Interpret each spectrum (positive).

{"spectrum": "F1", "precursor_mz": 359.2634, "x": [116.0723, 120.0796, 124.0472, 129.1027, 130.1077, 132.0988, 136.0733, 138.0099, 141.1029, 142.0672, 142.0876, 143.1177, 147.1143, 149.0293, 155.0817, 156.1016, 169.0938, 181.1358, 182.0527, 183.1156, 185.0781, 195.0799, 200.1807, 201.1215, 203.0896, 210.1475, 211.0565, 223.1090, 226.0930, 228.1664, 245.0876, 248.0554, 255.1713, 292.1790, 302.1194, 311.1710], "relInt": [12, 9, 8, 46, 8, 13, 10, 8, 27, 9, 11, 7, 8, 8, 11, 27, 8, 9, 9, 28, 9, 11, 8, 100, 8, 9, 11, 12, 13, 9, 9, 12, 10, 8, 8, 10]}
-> Small ions: 142.0876 C7H12NO2+, 116.0723 C5H10NO2+. tR 183 s.

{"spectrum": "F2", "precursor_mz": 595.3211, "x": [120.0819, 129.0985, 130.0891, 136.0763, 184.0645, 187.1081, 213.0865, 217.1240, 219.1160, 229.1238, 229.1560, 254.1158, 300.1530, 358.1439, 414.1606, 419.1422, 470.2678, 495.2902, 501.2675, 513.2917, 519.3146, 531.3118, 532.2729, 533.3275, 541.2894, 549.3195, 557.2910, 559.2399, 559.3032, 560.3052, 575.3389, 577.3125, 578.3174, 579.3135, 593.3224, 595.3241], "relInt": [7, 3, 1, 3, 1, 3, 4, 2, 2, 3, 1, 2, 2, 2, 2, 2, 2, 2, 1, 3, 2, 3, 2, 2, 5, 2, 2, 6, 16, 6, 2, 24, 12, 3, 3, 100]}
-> Candidate ion formulas, none certain: C30H47N2O10+ (score 0.49, explains 82%). Losses from the precursor: H2O to 577.3125, 2 H2O to 559.3032, 3 H2O to 541.2894. tR 197 s.

{"spectrum": "F3", "precursor_mz": 182.1283, "x": [96.9679, 97.9689, 98.9860, 104.0461, 105.0449, 112.1106, 123.8649, 124.0508, 125.0508, 126.0705, 127.0701, 136.0746, 139.0296, 139.0731, 140.0775, 141.9678, 153.1306, 162.9601, 165.0666], "relInt": [4, 3, 6, 4, 3, 4, 4, 53, 3, 6, 3, 6, 6, 100, 18, 3, 3, 3, 3], "ann": ["", "", "", "", "", "", "", "C5H6N3O+ loss of C4H10", "", "", "", "C8H10NO+ loss of CH6N2", "", "", "", "", "", "", ""]}
-> Ion formula probably C9H16N3O+. Another ion of the same compound would help confirm this. tR 196 s.

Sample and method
Source given for the study: animalia
Instrument: maXis
Preparation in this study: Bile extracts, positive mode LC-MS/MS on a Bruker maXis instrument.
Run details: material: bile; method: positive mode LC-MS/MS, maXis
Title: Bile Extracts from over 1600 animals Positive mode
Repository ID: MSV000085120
